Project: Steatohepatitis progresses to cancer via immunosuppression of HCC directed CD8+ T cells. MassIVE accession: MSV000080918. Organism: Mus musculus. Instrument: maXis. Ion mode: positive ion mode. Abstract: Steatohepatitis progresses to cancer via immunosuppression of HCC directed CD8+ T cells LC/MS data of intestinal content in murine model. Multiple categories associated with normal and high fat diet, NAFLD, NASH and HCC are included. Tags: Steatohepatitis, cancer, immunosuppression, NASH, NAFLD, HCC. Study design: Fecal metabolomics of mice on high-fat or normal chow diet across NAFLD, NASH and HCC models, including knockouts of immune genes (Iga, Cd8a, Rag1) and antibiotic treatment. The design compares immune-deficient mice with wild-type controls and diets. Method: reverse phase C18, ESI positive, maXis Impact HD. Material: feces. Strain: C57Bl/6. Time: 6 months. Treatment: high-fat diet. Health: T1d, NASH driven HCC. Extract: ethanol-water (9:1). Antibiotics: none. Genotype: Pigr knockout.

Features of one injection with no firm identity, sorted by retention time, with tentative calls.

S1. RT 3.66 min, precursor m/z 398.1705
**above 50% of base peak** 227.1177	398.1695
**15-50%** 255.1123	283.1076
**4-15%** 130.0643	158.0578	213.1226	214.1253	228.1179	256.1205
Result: C21H24N3O5+; most likely C21H23N3O5 as [M+H]+. No structure assigned.
Peak assignments: m/z 130.0643 C9H8N+; m/z 213.1226 C10H17N2O3+; m/z 227.1177 C14H15N2O+; m/z 255.1123 C15H15N2O2+; m/z 283.1076 C16H15N2O3+; m/z 398.1695 C21H24N3O5+ precursor
Ranked candidates for C21H23N3O5 [M+H]+: O=C(Cc1c[nH]c2ccccc12)C(=O)N1CCCC1C(=O)N1CCCC1C(=O)O (in silico), p=21%; none of these, p=79%

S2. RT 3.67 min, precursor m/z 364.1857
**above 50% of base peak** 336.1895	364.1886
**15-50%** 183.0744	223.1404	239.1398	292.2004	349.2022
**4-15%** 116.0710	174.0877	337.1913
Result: Tentative composition C18H26N3O5+. A better scan would help confirm this.
Peak assignments: m/z 116.0710 C5H10NO2+; m/z 174.0877 C6H12N3O3+; m/z 239.1398 C12H19N2O3+; m/z 292.2004 C16H26N3O2+ loss of C2O3; m/z 336.1895 C17H26N3O4+ loss of CO; m/z 364.1886 C18H26N3O5+ precursor

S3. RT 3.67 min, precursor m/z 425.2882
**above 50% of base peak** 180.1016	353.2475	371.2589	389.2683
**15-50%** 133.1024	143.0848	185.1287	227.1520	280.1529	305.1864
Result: Tentative composition C24H41O6+. Much of the strong signal is not assigned to this ion.

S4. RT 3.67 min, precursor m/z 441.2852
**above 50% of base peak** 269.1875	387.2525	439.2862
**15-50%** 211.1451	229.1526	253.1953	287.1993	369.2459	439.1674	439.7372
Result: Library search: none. No confident formula. Losses from the precursor: 3 H2O to 387.2525.

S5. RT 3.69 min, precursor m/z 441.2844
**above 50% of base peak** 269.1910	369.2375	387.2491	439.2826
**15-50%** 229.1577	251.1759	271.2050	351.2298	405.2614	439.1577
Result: Tentative composition C24H41O7+. A better scan would help confirm this. Much of the strong signal is not assigned to this ion.

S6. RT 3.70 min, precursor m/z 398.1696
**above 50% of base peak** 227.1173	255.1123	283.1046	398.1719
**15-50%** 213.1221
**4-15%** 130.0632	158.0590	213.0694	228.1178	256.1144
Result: C21H24N3O5+; most likely C21H23N3O5 as [M+H]+. No structure assigned.
Peak assignments: m/z 158.0590 C10H8NO+; m/z 213.0694 C17H9+; m/z 213.1221 C10H17N2O3+; m/z 227.1173 C14H15N2O+; m/z 255.1123 C15H15N2O2+; m/z 398.1719 C21H24N3O5+ precursor
Ranked candidates for C21H23N3O5 [M+H]+: O=C(Cc1c[nH]c2ccccc12)C(=O)N1CCCC1C(=O)N1CCCC1C(=O)O (in silico), p=21%; none of these, p=79%

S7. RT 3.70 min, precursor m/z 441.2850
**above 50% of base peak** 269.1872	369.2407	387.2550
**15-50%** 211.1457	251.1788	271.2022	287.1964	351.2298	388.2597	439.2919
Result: Tentative composition C24H41O7+. A better scan would help confirm this. Much of the strong signal is not assigned to this ion.

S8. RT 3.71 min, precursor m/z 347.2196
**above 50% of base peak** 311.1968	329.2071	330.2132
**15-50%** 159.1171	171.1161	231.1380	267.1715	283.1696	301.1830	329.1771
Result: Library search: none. No confident formula. Fragments with one fitting formula: 159.1171 C12H15+.

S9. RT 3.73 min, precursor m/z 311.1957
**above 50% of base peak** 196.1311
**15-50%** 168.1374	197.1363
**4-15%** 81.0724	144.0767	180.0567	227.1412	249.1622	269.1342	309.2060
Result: Tentative composition C16H27N2O4+. A better scan would help confirm this. Much of the strong signal is not assigned to this ion.

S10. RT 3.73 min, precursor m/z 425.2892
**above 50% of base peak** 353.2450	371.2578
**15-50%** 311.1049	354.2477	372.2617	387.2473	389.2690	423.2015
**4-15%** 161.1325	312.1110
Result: Tentative composition C24H41O6+. Class: Steroids and steroid derivatives.
Peak assignments: m/z 161.1325 C12H17+; m/z 353.2450 C24H33O2+ loss of H8O4; m/z 371.2578 C24H35O3+ loss of 3 H2O; m/z 389.2690 C24H37O4+ loss of 2 H2O

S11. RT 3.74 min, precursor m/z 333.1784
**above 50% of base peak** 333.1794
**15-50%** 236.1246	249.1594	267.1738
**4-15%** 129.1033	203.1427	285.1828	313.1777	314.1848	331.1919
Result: Tentative composition C16H26N2NaO4+. A better scan would help confirm this.
Peak assignments: m/z 129.1033 C6H13N2O+; m/z 203.1427 C14H19O+; m/z 236.1246 C11H19NNaO3+ loss of C5H7NO; m/z 285.1828 C14H25N2O4+ loss of C2HNa; m/z 333.1794 C16H26N2NaO4+ precursor

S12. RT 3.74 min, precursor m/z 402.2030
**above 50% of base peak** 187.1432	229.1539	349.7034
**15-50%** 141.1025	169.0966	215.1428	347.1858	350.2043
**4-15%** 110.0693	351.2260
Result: Tentative composition C18H32N3O5S+. A better scan would help confirm this.
Peak assignments: m/z 141.1025 C7H13N2O+; m/z 169.0966 C8H13N2O2+; m/z 187.1432 C9H19N2O2+; m/z 215.1428 C15H19O+; m/z 229.1539 C11H21N2O3+; m/z 347.1858 C17H31O5S+ loss of CHN3; m/z 350.2043 C18H28N3O4+ loss of H4OS

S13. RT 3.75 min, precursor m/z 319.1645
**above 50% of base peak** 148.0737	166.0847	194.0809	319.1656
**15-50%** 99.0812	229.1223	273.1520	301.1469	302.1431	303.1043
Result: C17H23N2O4+; most likely C17H22N2O4 as [M+H]+. No structure assigned. A better scan would help confirm this.
Peak assignments: m/z 99.0812 C6H11O+; m/z 166.0847 C9H12NO2+; m/z 194.0809 C10H12NO3+; m/z 229.1223 C15H17O2+ loss of C2H6N2O2; m/z 319.1656 C17H23N2O4+ precursor

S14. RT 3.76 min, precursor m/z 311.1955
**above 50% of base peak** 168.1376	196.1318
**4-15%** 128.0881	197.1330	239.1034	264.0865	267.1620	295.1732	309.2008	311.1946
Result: C16H27N2O4+; most likely C16H26N2O4 as [M+H]+. No structure assigned. Class: Carboxylic acids and derivatives.
Peak assignments: m/z 168.1376 C10H18NO+; m/z 196.1318 C11H18NO2+; m/z 239.1034 C11H15N2O4+ loss of C5H12; m/z 311.1946 C16H27N2O4+ precursor
Ranked candidates for C16H26N2O4 [M+H]+: CC(C)(C)CC(=O)N1CCCC1C(=O)N1CCC(C(=O)O)C1, p=13%; CCCCCC(=O)N1CCCC1C(=O)N1CCCC1C(=O)O (in silico), p=6%; none of these, p=81%

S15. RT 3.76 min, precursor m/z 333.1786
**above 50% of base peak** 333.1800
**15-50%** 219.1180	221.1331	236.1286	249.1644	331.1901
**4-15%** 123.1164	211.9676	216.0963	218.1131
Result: Tentative composition C16H26N2NaO4+. A better scan would help confirm this.

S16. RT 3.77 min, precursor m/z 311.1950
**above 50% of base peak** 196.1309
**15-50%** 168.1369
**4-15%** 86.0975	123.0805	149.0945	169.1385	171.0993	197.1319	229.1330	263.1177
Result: Tentative composition C16H27N2O4+. A better scan would help confirm this. Much of the strong signal is not assigned to this ion.

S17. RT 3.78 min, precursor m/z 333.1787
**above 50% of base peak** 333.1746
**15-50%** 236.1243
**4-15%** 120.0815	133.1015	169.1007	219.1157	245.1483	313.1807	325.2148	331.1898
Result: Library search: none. No confident formula. Fragments with one fitting formula: 133.1015 C10H13+, 120.0815 C8H10N+. Commonly read as 120.0815 (phenylalanine immonium), though other structures fit.

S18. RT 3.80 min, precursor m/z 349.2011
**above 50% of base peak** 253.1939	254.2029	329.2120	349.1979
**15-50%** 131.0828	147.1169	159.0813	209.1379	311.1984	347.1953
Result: Tentative composition C20H29O5+. Much of the strong signal is not assigned to this ion.

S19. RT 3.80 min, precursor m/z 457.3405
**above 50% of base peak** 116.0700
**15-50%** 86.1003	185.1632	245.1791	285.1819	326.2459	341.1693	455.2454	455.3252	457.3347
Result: C23H45N4O5+; most likely C23H44N4O5 as [M+H]+. No structure assigned. A better scan would help confirm this.
Peak assignments: m/z 116.0700 C5H10NO2+; m/z 185.1632 C10H21N2O+; m/z 285.1819 C14H25N2O4+; m/z 457.3347 C23H45N4O5+ precursor

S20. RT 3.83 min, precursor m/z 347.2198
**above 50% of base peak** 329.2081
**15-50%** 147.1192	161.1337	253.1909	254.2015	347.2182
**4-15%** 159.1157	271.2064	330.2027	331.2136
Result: C21H31O4+; most likely C21H30O4 as [M+H]+. No structure assigned.
Peak assignments: m/z 159.1157 C12H15+; m/z 161.1337 C12H17+; m/z 271.2064 C19H27O+ loss of C2H4O3; m/z 329.2081 C21H29O3+ loss of H2O; m/z 347.2182 C21H31O4+ precursor
Ranked candidates for C21H30O4 [M+H]+: CC12CCC3C(C1CCC2=O)C1(CC2CC(=O)CCC23C)OCCO1, p=21%; CC12CCC3C(CC4(OCCO4)C4CC(=O)CCC34C)C1CCC2=O, p=7%; CC12CCC3(O)CC1CCC1C4CCC(=O)C4(C)C4(CC132)OCCO4, p=6%; none of these, p=66%

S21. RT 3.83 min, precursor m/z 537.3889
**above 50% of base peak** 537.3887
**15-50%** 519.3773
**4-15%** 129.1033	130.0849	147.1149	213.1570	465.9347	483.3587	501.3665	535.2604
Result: Tentative composition C30H53N2O6+.

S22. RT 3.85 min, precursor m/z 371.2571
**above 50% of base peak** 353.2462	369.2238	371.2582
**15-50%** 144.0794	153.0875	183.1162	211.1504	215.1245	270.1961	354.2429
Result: Tentative composition C24H35O3+. May be an in-source fragment.
Peak assignments: m/z 183.1162 C14H15+; m/z 353.2462 C24H33O2+ loss of H2O; m/z 371.2582 C24H35O3+ precursor

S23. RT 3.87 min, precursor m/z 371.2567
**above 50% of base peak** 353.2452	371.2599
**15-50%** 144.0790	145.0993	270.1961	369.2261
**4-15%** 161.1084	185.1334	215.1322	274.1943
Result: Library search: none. No confident formula. Losses from the precursor: H2O to 353.2452.

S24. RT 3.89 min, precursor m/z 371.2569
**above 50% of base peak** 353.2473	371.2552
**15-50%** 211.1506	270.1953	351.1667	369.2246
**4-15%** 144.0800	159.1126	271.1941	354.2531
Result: Tentative composition C24H35O3+. May be an in-source fragment.

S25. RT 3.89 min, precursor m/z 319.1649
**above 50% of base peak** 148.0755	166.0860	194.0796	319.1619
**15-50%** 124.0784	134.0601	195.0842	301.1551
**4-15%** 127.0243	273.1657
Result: Tentative composition C17H23N2O4+.
Peak assignments: m/z 134.0601 C8H8NO+; m/z 148.0755 C9H10NO+; m/z 166.0860 C9H12NO2+; m/z 194.0796 C10H12NO3+; m/z 301.1551 C17H21N2O3+ loss of H2O; m/z 319.1619 C17H23N2O4+ precursor

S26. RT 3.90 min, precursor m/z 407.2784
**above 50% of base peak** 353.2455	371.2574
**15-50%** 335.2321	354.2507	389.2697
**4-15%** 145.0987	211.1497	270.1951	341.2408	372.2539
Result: C24H39O5+; most likely C24H38O5 as [M+H]+. No structure assigned. Class: Steroids and steroid derivatives.
Peak assignments: m/z 211.1497 C16H19+; m/z 353.2455 C24H33O2+ loss of 3 H2O; m/z 371.2574 C24H35O3+ loss of 2 H2O; m/z 389.2697 C24H37O4+ loss of H2O
Ranked candidates for C24H38O5 [M+H]+: 3-Dehydrocholic acid, CC(CCC(=O)O)C1CCC2C3C(O)CC4CC(=O)CCC4(C)C3CC(O)C12C, p=23%; none of these, p=77%

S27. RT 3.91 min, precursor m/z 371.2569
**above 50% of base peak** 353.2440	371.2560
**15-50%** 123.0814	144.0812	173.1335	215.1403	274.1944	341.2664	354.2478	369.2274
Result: Tentative composition C24H35O3+. May be an in-source fragment.

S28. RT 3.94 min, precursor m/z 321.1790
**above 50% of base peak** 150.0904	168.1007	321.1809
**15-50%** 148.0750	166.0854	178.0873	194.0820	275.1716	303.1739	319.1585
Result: C17H25N2O4+; most likely C17H24N2O4 as [M+H]+. No structure assigned. A better scan would help confirm this.
Peak assignments: m/z 148.0750 C9H10NO+; m/z 150.0904 C9H12NO+; m/z 166.0854 C9H12NO2+; m/z 168.1007 C9H14NO2+; m/z 178.0873 C10H12NO2+; m/z 194.0820 C10H12NO3+; m/z 321.1809 C17H25N2O4+ precursor
Ranked candidates for C17H24N2O4 [M+H]+: COc1ccc(N(CC(=O)O)CC(=O)N2CCCC(C)C2)cc1, p=15%; none of these, p=85%

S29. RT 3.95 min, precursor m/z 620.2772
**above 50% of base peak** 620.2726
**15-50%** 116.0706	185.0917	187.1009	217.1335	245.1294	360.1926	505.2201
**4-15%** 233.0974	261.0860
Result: C29H42N5O8S+; most likely C29H41N5O8S as [M+H]+. No structure assigned. Class: Polypeptides. A better scan would help confirm this.
Peak assignments: m/z 116.0706 C5H10NO2+; m/z 185.0917 C8H13N2O3+; m/z 187.1009 C7H15N4S+; m/z 217.1335 C13H17N2O+; m/z 620.2726 C29H42N5O8S+ precursor
Ranked candidates for C29H41N5O8S [M+H]+: CSCCC(NC(=O)C(N)CCC(=O)O)C(=O)N1CCCC1C(=O)NC(Cc1ccccc1)C(=O)N1CCCC1C(=O)O (in silico), p=19%; none of these, p=81%

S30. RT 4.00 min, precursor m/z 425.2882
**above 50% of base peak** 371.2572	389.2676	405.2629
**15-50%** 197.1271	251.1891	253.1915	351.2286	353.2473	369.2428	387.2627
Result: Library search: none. No confident formula. Losses from the precursor: 2 H2O to 389.2676, 3 H2O to 371.2572.
